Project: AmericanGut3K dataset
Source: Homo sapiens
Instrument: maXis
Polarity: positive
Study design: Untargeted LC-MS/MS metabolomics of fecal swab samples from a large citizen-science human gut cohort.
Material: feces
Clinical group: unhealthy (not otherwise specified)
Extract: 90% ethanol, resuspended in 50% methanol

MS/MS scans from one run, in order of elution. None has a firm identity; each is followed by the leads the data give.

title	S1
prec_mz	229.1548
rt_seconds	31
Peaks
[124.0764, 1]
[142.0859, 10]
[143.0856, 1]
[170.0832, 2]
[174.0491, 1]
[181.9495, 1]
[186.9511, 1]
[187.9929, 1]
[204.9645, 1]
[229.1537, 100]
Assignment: [M+H]+ of C11H20N2O3; best candidate, uncertain: Tmap, CC(C(=O)N1CCCC1C(=O)[O-])[N+](C)(C)C. A better scan would help confirm this.
Annotated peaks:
  229.1537 = precursor
  142.0859 = C7H12NO2+ loss of C4H9NO
  124.0764 = C7H10NO+
Possible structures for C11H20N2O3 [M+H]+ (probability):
  Tmap, CC(C(=O)N1CCCC1C(=O)[O-])[N+](C)(C)C (0.67)
  none of these (0.33)

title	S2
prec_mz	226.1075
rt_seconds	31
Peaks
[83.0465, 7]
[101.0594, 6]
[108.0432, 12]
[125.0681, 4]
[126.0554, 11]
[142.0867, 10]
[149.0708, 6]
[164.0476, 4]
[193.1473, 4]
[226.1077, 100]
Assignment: Best ion formula, uncertain: C11H16NO4+.

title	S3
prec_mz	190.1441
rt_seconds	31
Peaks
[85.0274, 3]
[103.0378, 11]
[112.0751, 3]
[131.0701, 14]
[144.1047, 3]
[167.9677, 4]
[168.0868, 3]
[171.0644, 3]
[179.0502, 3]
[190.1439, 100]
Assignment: C9H20NO3+; most likely C9H19NO3 as [M+H]+. No structure assigned.
Annotated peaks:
  190.1439 = precursor
  131.0701 = C6H11O3+ loss of C3H9N
  112.0751 = C6H10NO+ loss of C3H10O2
  103.0378 = C4H7O3+ loss of C5H13N
  85.0274 = C4H5O2+
Possible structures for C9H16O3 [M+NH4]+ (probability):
  Isoamyl acetoacetate, CC(=O)CC(=O)OCCC(C)C (0.13)
  none of these (0.87)

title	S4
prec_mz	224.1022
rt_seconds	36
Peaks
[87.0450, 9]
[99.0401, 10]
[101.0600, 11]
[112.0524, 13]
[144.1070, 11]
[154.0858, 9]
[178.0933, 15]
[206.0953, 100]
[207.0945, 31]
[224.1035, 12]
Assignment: Ion formula C10H14N3O3+; adduct and structure open. A better scan would help confirm this.

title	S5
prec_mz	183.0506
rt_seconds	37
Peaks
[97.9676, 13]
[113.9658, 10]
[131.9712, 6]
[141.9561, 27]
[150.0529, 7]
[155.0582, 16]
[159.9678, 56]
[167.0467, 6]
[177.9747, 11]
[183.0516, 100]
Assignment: Likely inorganic or metal-containing ion.

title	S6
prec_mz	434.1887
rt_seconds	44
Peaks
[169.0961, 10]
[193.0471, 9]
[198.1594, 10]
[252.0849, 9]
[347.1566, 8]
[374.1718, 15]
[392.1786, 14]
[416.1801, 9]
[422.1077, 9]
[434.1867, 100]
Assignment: Best ion formula, uncertain: C25H28N3O2S+. A better scan would help confirm this.

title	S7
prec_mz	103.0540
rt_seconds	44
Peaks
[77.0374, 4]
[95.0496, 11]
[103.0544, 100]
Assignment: Ion formula C8H7+; adduct and structure open.

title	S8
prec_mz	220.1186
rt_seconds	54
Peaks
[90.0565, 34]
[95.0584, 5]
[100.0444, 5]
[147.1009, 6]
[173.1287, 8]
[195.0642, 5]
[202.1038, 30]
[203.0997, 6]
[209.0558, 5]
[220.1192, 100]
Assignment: No formula scored well. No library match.

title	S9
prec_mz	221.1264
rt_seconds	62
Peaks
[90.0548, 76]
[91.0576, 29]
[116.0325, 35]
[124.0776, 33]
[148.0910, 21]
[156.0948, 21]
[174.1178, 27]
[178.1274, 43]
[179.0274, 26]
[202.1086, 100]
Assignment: Best ion formula, uncertain: C10H18N2NaO2+. This ion alone may not settle the call.

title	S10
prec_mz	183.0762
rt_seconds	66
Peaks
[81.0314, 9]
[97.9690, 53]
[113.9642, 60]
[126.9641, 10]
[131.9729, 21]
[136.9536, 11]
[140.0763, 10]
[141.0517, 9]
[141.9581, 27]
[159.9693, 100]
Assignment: Likely inorganic or metal-containing ion.

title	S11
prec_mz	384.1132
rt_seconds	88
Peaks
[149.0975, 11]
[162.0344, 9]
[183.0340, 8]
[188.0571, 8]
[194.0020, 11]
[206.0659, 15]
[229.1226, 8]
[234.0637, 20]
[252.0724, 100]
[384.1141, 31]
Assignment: [M+H]+ of C14H17N5O8, probably S-N6-succinyladenosine, O=C(O)CC(Nc1ncnc2c1ncn2C1OC(CO)C(O)C1O)C(=O)O.
Annotated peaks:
  384.1141 = precursor
  252.0724 = C9H10N5O4+ (piece *n1cnc2c(NC(CC(=O)O)C(=O)O)ncnc21)
  234.0637 = C11H10N2O4+•
  188.0571 = C8H6N5O+
Possible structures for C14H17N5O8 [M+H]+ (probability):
  S-N6-succinyladenosine, O=C(O)CC(Nc1ncnc2c1ncn2C1OC(CO)C(O)C1O)C(=O)O (0.75)
  none of these (0.25)

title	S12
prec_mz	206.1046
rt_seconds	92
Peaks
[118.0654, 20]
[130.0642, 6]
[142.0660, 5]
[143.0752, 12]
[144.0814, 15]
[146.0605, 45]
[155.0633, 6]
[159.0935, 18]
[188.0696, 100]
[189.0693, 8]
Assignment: Fragments with one fitting formula: 144.0814 C10H10N+, 130.0642 C9H8N+. No formula scored well. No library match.

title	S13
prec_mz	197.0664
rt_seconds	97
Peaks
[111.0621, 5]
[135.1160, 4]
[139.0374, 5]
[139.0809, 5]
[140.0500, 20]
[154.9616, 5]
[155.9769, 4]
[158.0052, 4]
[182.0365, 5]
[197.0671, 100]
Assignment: Ion formula C7H9N4O3+; adduct and structure open. A better scan would help confirm this.

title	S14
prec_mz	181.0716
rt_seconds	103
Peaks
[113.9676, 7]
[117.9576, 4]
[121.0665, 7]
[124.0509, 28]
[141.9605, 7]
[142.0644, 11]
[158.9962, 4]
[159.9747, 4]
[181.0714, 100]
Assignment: [M+H]+ of C7H8N4O2; best candidate, uncertain: Theophylline, Cn1c(=O)c2[nH]cnc2n(C)c1=O.

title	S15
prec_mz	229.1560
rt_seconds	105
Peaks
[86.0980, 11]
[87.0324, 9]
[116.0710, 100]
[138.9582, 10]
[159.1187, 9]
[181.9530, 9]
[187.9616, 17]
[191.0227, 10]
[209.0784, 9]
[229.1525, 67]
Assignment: C11H21N2O3+; most likely C11H20N2O3 as [M+H]+. No structure assigned. Class: Carboxylic acids and derivatives. A better scan would help confirm this.
Annotated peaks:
  229.1525 = precursor
  116.0710 = C5H10NO2+
Possible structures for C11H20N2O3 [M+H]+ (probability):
  H-Ile-Pro-OH, CCC(C)C(N)C(=O)N1CCCC1C(=O)O (0.09)
  Leucylproline, CC(C)CC(N)C(=O)N1CCCC1C(=O)O (0.07)
  none of these (0.84)
